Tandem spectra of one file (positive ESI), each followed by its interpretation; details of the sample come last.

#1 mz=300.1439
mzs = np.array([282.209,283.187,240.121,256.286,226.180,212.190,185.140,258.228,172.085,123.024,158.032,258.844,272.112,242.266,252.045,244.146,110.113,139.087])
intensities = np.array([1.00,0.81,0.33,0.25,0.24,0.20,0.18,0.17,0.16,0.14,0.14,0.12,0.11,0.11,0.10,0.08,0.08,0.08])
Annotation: Precursor loses C2H4 to 272.112. Low-mass fragments fit 139.087 C7H11N2O+. Retention 23.8 min.

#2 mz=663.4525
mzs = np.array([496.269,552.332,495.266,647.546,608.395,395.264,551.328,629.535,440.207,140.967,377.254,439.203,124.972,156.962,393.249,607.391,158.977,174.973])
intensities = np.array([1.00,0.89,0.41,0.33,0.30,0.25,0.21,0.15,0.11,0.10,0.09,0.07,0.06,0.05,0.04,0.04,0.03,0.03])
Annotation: Likely Tris(2,4-di-tert-butylphenyl)phosphate, CC(C)(C)c1ccc(OP(=O)(Oc2ccc(C(C)(C)C)cc2C(C)(C)C)Oc2ccc(C(C)(C)C)cc2C(C)(C)C)c(C(C)(C)C)c1 (C42H63O4P, [M+H]+). Retention 23.8 min.

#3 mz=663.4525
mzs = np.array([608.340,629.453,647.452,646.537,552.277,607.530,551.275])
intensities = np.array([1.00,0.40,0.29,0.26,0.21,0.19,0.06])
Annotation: Ion formula C42H64O4P+; adduct and structure open. A better scan would help confirm this. Much of the strong signal is not assigned to this ion. Retention 23.8 min.

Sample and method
Mass spectrometer: LTQ Velos ETD
Study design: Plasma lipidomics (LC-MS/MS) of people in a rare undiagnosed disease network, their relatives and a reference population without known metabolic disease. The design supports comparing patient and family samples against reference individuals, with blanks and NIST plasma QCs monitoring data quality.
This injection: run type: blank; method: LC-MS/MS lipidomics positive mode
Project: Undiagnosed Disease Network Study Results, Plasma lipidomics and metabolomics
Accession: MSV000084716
